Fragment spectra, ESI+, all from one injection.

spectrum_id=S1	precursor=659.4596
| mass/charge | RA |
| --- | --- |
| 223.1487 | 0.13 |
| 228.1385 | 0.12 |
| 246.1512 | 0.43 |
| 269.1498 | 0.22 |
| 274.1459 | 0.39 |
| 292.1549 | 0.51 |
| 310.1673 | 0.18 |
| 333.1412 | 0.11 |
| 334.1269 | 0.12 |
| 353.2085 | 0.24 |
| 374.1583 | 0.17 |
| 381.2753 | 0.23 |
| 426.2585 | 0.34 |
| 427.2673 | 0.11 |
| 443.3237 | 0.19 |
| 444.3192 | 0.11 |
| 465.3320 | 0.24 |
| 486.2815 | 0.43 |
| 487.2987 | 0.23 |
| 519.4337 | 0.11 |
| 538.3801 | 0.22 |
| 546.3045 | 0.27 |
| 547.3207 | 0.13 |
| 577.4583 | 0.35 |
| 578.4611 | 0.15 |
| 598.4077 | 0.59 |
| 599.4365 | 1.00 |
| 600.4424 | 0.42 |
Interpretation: Tentative composition C36H64N2NaO7+. This scan alone may not settle the call. Estimated probability 0.73. tR 5.7 min.
Peak formulas, by exact mass: 223.1487: C17H19+; 228.1385: C15H18NO+; 269.1498: C13H21N2O4+; 274.1459: C19H18N2+•; 292.1549: C16H22NO4+; 310.1673: C19H22N2O2+•; 333.1412: C15H22N2NaO5+; 334.1269: C15H21NNaO6+; 353.2085: C21H30NaO3+; 374.1583: C18H25NNaO6+; 427.2673: C21H40NaO7+; 443.3237: C25H44N2NaO3+; 465.3320: C26H45N2O5+; 486.2815: C26H41NNaO6+; 577.4583: C34H61N2O5+ (C2H3NaO2 lost); 598.4077: C34H57NNaO6+ (C2H7NO lost)

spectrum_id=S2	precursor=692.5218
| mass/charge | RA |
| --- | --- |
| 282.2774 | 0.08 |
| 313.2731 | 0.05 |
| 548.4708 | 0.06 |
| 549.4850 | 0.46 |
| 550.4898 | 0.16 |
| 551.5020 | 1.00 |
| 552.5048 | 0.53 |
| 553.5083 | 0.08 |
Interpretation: Composition C37H75NO8P+; not identified further. tR 5.8 min.

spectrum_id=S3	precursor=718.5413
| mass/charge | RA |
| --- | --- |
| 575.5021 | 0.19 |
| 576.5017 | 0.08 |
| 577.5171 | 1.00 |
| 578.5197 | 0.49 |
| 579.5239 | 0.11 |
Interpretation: Composition C39H77NO8P+; not identified further. tR 5.8 min.

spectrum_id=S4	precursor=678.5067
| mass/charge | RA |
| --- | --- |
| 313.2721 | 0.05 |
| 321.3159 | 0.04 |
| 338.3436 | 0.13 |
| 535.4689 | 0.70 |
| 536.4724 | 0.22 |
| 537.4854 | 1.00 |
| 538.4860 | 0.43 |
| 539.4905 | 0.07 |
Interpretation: Composition C36H73NO8P+; not identified further. tR 5.8 min.

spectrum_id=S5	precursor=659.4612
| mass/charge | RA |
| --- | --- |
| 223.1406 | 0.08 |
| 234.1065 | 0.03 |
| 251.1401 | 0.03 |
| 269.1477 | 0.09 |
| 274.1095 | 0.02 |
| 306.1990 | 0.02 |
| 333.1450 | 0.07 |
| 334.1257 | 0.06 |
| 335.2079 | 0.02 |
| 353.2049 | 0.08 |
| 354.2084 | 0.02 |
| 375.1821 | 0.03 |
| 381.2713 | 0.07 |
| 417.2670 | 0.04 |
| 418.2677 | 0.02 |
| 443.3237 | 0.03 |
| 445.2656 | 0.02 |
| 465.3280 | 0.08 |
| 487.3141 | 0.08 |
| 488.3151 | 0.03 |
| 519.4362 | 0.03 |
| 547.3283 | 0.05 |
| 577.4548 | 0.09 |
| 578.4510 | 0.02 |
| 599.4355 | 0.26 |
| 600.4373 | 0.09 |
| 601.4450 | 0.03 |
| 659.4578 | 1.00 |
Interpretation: C36H64N2NaO7+; most likely C36H64N2O7 as [M+Na]+. No structure assigned. Likely class: Carboxylic acids and derivatives. Estimated probability 0.88. tR 5.9 min.
Peak formulas, by exact mass: 251.1401: C16H20NaO+; 269.1477: C11H22N2NaO4+; 333.1450: C17H21N2O5+; 334.1257: C15H21NNaO6+; 353.2049: C16H30N2NaO5+; 381.2713: C19H38N2NaO4+; 443.3237: C25H44N2NaO3+; 487.3141: C26H44N2NaO5+; 519.4362: C28H59N2O6+; 577.4548: C32H62N2NaO5+ (C4H2O2 lost); 601.4450: C35H62NaO6+ (CH2N2O lost); 659.4578: precursor

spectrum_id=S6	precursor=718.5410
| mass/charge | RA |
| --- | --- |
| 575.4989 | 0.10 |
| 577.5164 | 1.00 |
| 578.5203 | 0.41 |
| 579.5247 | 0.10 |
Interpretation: Composition C39H77NO8P+; not identified further. tR 6.0 min.

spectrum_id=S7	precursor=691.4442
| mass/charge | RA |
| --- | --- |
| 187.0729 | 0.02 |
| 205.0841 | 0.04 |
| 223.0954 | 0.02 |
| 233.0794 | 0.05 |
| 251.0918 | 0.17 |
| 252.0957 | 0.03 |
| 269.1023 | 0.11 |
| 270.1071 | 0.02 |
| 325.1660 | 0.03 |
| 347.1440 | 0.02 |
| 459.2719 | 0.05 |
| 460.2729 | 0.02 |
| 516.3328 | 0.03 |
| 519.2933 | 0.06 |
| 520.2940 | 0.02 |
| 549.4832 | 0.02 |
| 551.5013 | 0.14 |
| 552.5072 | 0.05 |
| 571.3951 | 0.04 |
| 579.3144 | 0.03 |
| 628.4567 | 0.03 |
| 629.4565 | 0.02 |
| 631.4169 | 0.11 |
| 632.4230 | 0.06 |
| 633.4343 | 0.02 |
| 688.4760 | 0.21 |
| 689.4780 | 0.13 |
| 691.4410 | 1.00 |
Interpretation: Tentative composition C37H64NaO10+. tR 6.1 min.

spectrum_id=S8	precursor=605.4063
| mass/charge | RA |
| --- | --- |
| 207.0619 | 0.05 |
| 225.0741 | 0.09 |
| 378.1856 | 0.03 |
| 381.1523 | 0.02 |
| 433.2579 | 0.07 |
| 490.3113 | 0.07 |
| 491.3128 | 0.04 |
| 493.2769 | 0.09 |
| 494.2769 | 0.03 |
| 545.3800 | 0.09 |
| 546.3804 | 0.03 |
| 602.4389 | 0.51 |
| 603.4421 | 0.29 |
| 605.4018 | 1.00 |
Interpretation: Tentative composition C33H58NaO8+. tR 6.2 min.

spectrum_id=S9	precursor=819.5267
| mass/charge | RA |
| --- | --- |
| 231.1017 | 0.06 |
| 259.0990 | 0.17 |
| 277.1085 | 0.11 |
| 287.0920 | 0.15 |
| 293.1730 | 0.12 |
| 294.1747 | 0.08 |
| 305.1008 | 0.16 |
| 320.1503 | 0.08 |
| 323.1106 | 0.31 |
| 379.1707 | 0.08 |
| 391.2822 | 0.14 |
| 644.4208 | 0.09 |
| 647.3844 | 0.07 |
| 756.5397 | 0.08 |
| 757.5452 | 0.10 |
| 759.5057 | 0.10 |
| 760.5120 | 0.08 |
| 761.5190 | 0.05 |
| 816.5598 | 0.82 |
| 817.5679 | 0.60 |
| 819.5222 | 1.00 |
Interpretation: Tentative composition C44H76NaO12+. This scan alone may not settle the call. tR 6.5 min.

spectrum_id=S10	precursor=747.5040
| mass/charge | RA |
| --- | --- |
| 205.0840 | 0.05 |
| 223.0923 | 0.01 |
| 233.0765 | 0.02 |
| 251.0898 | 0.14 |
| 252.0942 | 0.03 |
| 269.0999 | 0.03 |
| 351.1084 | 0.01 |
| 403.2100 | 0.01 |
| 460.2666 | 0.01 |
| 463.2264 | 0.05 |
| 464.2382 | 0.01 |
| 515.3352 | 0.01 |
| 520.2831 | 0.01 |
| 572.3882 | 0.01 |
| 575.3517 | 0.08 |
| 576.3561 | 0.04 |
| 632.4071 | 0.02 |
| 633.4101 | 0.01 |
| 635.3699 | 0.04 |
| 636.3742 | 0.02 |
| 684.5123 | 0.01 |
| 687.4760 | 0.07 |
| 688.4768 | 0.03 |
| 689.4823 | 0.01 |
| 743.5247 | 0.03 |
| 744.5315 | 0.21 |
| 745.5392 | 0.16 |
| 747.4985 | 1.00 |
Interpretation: Tentative composition C41H72NaO10+. tR 6.7 min.

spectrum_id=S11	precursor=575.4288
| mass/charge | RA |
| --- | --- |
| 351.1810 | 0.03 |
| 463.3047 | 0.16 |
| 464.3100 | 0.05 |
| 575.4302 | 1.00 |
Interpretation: C33H60NaO6+; most likely C33H60O6 as [M+Na]+. No structure assigned. tR 7.0 min.

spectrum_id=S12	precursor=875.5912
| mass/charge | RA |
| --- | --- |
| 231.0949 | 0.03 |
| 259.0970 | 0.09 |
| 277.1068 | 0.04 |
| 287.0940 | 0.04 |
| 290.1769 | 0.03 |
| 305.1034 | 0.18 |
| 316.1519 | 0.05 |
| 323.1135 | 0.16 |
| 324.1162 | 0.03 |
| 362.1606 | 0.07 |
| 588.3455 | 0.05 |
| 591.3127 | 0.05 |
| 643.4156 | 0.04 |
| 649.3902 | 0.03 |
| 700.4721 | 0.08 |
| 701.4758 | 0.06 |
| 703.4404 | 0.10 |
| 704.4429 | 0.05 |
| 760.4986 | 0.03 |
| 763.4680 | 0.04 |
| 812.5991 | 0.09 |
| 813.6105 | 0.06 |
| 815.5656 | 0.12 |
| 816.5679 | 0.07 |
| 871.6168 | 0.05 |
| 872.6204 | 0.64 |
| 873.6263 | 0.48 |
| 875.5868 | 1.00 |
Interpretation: Tentative composition C48H84NaO12+. tR 7.1 min.

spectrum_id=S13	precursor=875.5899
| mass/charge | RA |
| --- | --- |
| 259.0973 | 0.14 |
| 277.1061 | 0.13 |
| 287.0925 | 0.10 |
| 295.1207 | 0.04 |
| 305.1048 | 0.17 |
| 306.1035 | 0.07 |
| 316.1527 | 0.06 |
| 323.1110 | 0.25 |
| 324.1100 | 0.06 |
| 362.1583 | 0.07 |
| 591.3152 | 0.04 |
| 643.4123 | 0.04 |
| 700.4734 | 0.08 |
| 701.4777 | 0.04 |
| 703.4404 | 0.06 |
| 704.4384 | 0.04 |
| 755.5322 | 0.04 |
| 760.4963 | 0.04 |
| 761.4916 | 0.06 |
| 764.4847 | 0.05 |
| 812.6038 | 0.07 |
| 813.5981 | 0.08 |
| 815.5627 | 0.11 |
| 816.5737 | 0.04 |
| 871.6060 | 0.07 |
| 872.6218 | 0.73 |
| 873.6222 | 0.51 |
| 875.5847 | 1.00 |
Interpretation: Tentative composition C48H84NaO12+. tR 7.2 min.

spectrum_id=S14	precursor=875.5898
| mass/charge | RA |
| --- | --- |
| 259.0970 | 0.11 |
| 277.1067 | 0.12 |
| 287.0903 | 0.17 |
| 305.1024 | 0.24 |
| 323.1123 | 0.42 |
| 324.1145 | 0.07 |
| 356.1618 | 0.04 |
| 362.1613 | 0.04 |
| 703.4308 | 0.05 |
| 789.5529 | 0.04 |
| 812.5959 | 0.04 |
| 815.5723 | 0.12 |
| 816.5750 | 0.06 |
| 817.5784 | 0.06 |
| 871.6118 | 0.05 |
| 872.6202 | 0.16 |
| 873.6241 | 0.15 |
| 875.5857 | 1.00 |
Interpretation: Tentative composition C48H84NaO12+. Estimated probability 0.57. tR 7.3 min.
Peak formulas, by exact mass: 259.0970: C15H15O4+; 277.1067: C15H17O5+; 305.1024: C16H17O6+; 323.1123: C16H19O7+; 356.1618: C21H24O5+•; 789.5529: C46H77O10+ (C2H7NaO2 lost); 817.5784: C46H82NaO10+ (C2H2O2 lost); 875.5857: precursor

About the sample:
Source: Pseudomonas
Acquired on: Bruker micrOTOF-QII
Preparation in this study: LC-MS/MS on a Bruker micrOTOF-QII; data converted to mzXML after lockmass calibration.
Method: Bruker micrOTOF-QII LC-MS/MS
Project: Large Pseudomonas v2
